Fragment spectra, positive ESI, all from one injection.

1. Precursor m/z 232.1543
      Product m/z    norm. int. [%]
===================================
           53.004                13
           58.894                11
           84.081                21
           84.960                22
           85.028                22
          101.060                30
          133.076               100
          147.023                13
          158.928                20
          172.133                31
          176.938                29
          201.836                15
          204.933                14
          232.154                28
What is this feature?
Best ion formula, uncertain: C11H22NO4+. Much of the strong signal is not assigned to this ion. Retention 0.8 min.

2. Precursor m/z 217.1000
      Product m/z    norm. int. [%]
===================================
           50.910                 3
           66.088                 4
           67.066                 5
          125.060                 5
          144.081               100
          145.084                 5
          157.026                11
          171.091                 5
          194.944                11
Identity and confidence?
Small ions: 125.060 C7H9O2+. No confident formula. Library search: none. Retention 1.6 min.

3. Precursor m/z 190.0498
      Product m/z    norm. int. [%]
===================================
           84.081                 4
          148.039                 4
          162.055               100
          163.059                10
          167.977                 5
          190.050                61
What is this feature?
[M+H]+ of C10H7NO3, probably Kynurenic acid, O=C(O)c1cc(=O)c2ccccc2[nH]1. Class: Quinolines and derivatives. Retention 1.9 min.
Ranked candidates for C10H7NO3 [M+H]+: 74% Kynurenic acid, O=C(O)c1cc(=O)c2ccccc2[nH]1 | 26% other
Annotated peaks: 162.055 C9H8NO2+ loss of CO | 190.050 precursor

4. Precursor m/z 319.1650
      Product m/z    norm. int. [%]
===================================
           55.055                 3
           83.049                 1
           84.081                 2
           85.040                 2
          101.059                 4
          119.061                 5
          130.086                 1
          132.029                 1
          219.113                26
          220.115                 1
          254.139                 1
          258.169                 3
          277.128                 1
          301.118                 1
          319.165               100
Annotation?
Best ion formula, uncertain: C17H23N2O4+. This scan alone may not settle the call. Retention 2.3 min.
Annotated peaks: 55.055 C4H7+ | 83.049 C5H7O+ | 84.081 C5H10N+ | 85.040 C3H5N2O+ | 101.059 C5H9O2+ | 119.061 C7H7N2+ | 130.086 C6H12NO2+ | 132.029 C4H6NO4+ | 219.113 C12H15N2O2+ | 319.165 precursor

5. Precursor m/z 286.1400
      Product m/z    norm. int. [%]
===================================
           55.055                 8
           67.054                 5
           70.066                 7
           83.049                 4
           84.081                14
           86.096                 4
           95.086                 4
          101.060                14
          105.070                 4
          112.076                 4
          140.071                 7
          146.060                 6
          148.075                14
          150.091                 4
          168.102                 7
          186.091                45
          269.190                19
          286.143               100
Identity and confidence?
Small ions: 140.071 C7H10NO2+, 112.076 C6H10NO+, 105.070 C8H9+, 101.060 C5H9O2+, 95.086 C7H11+, 86.096 C5H12N+, 84.081 C5H10N+, 83.049 C5H7O+, 70.066 C4H8N+, 67.054 C5H7+, 55.055 C4H7+. No confident formula. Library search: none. Retention 2.3 min.

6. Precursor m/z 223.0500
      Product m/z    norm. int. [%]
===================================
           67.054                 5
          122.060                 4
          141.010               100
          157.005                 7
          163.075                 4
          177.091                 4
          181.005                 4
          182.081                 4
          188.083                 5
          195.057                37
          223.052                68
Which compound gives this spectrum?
Ion C12H12ClO2+, likely [M+H]+ of C12H11ClO2; structure open. Retention 2.3 min.
Ranked candidates for C12H11ClO2 [M+H]+: 21% 6-chloro-2,2-dimethylchromene-3-carbaldehyde, CC1(C)Oc2ccc(Cl)cc2C=C1C=O | 6% (2-chlorophenyl)-(5-methylfuran-2-yl)methanol, Cc1ccc(C(O)c2ccccc2Cl)o1 | 73% other
Annotated peaks: 67.054 C5H7+ | 141.010 C7H6ClO+ loss of C5H6O | 157.005 C7H6ClO2+ loss of C5H6 | 163.075 C10H11O2+ loss of C2HCl | 181.005 C9H6ClO2+ loss of C3H6 | 195.057 C11H12ClO+ loss of CO | 223.052 precursor

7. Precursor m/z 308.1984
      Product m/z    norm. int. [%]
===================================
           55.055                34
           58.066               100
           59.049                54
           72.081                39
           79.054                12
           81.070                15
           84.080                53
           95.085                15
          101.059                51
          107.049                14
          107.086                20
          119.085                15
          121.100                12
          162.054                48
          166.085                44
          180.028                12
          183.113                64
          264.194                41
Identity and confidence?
Small ions: 121.100 C9H13+, 119.085 C9H11+, 107.086 C8H11+, 95.085 C7H11+, 84.080 C5H10N+, 81.070 C6H9+, 79.054 C6H7+, 72.081 C4H10N+, 59.049 C3H7O+, 58.066 C3H8N+, 55.055 C4H7+. No confident formula. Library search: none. Retention 2.8 min.

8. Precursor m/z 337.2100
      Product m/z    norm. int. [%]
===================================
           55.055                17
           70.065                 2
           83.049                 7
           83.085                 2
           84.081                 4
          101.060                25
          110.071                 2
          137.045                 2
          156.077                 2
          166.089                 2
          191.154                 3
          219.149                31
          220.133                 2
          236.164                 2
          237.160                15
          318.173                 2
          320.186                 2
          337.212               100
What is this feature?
Best ion formula, uncertain: C18H29N2O4+. This scan alone may not settle the call. Retention 3.0 min.
Annotated peaks: 55.055 C4H7+ | 70.065 C4H8N+ | 83.049 C5H7O+ | 83.085 C6H11+ | 84.081 C5H10N+ | 101.060 C5H9O2+ | 191.154 C12H19N2+ | 219.149 C13H19N2O+ | 220.133 C13H18NO2+ | 236.164 C14H22NO2+ | 237.160 C13H21N2O2+ | 320.186 C18H26NO4+ loss of NH3 | 337.212 precursor

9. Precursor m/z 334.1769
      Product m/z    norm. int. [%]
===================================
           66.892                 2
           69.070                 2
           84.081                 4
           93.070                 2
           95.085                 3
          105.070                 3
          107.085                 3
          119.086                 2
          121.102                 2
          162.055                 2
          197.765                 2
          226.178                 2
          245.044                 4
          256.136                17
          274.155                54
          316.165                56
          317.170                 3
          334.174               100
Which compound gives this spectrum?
Mass differences fit C2H4O2 to 274.155. Tentative formulas, best first: C17H24N3O4+ (score 0.57, explains 71%). If right, neutral C17H23N3O4, [M+H]+. Under C17H24N3O4+: main product ions: 316.165 C17H22N3O3+, 274.155 C15H20N3O2+, 107.085 C8H11+, 105.070 C8H9+, 95.085 C7H11+, 84.081 C5H10N+, 69.070 C5H9+. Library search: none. Retention 3.1 min.

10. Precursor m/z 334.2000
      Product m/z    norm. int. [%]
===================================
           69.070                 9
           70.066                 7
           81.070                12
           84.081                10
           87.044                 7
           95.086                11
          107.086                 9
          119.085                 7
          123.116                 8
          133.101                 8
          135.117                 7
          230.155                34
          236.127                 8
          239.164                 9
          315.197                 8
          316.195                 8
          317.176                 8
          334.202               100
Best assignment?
Best ion formula, uncertain: C19H28NO4+. Retention 3.4 min.
Annotated peaks: 69.070 C5H9+ | 70.066 C4H8N+ | 81.070 C6H9+ | 84.081 C5H10N+ | 87.044 C4H7O2+ | 95.086 C7H11+ | 107.086 C8H11+ | 119.085 C9H11+ | 123.116 C9H15+ | 133.101 C10H13+ | 135.117 C10H15+ | 230.155 C15H20NO+ | 239.164 C14H23O3+ loss of C5H5NO | 317.176 C19H25O4+ loss of NH3 | 334.202 precursor

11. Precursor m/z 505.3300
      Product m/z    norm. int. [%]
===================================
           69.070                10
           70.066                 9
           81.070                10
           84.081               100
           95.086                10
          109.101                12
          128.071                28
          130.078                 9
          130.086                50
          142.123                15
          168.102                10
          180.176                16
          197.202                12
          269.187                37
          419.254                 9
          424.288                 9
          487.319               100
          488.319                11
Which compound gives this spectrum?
Mass differences fit H2O to 487.319. Small ions: 142.123 C8H16NO+, 128.071 C6H10NO2+, 109.101 C8H13+, 95.086 C7H11+, 84.081 C5H10N+, 81.070 C6H9+, 70.066 C4H8N+, 69.070 C5H9+. Tentative formulas, best first: C25H49N2O6S+ (score 0.47, explains 88%). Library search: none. Retention 4.9 min.

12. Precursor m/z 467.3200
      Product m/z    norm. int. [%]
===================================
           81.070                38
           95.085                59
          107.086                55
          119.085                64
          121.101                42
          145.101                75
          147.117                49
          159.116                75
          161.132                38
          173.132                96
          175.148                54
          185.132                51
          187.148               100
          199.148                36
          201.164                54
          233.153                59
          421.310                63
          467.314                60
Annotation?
Tentative formulas, best first: C23H47O9+ (score 0.70, explains 91%). If right, neutral C23H46O9, [M+H]+. Under C23H47O9+: main product ions: 233.153 C15H21O2+, 201.164 C15H21+, 199.148 C15H19+, 187.148 C14H19+, 185.132 C14H17+, 175.148 C13H19+, 173.132 C13H17+, 161.132 C12H17+, 159.116 C12H15+, 147.117 C11H15+, 145.101 C11H13+, 121.101 C9H13+, 119.085 C9H11+, 107.086 C8H11+, 95.085 C7H11+, 81.070 C6H9+. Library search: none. Retention 5.0 min.

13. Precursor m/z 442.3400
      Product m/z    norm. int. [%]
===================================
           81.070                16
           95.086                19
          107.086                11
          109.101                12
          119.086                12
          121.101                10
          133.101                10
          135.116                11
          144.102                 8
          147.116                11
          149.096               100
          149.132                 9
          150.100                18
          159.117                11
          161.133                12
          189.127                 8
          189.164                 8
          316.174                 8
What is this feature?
The ion is C29H45O3+. What was isolated is the M+1 isotope of that ion. Retention 5.1 min.

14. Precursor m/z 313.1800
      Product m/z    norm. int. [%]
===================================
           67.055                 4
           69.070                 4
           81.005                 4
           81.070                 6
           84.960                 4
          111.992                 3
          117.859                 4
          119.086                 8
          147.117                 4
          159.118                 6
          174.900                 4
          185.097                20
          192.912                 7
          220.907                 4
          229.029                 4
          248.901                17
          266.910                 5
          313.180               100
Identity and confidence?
Best ion formula, uncertain: C20H25O3+. Retention 5.6 min.

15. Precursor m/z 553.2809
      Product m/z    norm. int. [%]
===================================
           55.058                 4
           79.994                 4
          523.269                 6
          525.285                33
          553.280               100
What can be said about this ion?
Best ion formula, uncertain: C33H37N4O4+. Retention 6.3 min.
Ranked candidates for C33H36N4O4 [M+H]+: 10% C=CC1=C(C)c2cc3nc(c(C)c4[nH]c(cc5[nH]c(cc1n2)c(C)c5CC)c(C)c4OC=O)C(CCOC=O)C3C | 90% other
Annotated peaks: 523.269 C32H35N4O3+ loss of CH2O | 525.285 C32H37N4O3+ loss of CO | 553.280 precursor

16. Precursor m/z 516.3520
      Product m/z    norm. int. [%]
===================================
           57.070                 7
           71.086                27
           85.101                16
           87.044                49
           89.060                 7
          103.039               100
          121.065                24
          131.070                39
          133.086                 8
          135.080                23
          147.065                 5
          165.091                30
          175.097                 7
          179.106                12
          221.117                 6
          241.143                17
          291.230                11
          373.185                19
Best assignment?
Tentatively CCCCCCCCCc1ccc(OCCOCCOCCOCCOCCOCC(=O)O)cc1 or a related isomer (C27H46O8, [M+NH4]+). Retention 6.9 min.
Ranked candidates for C27H46O8 [M+NH4]+: 42% CCCCCCCCCc1ccc(OCCOCCOCCOCCOCCOCC(=O)O)cc1 | 8% CCC(C)CCC(CC)c1ccc(OCCOCCOCCOCCOCCOCC(=O)O)cc1 | 50% other
Annotated peaks: 57.070 C4H9+ | 71.086 C5H11+ | 85.101 C6H13+ | 87.044 C4H7O2+ | 103.039 C4H7O3+ | 121.065 C8H9O+ | 131.070 C6H11O3+ | 135.080 C9H11O+ | 147.065 C6H11O4+ | 165.091 C10H13O2+ | 175.097 C8H15O4+ | 179.106 C11H15O2+ | 221.117 C13H17O3+ | 241.143 C13H21O4+ | 291.230 C19H31O2+ | 373.185 C18H29O8+

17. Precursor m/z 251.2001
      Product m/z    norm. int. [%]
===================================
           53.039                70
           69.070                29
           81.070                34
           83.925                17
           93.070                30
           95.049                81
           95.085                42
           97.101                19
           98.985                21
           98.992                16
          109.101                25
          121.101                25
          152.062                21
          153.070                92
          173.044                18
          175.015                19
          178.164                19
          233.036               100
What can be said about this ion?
The ion is C16H27O2+. Retention 7.5 min.
Annotated peaks: 53.039 C4H5+ | 69.070 C5H9+ | 81.070 C6H9+ | 93.070 C7H9+ | 95.049 C6H7O+ | 95.085 C7H11+ | 97.101 C7H13+ | 109.101 C8H13+ | 121.101 C9H13+

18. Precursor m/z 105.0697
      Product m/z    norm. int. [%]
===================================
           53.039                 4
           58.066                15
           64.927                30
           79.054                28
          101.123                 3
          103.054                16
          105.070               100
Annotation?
The ion is C8H9+. Retention 8.4 min.

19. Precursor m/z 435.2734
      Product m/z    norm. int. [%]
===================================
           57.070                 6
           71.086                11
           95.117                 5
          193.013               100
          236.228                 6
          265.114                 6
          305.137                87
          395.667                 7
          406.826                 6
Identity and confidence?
Small ions: 71.086 C5H11+, 57.070 C4H9+. No confident formula. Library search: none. Retention 10.2 min.

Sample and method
Organism or sample type: Mus musculus
Acquired on: Q Exactive
Preparation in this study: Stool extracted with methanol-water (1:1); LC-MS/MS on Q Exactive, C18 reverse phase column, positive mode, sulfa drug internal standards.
Run details: treatment: BBS (control); sleep: sleep deprivation; time: surgery; latitude and longitude as deposited: 42.06 N, 87.67 W; material: stool; method: C18 reverse phase, positive mode, Q Exactive; strain: C57BL/6N; extract: methanol-water (1:1)
Title: ONR Primary - Stool
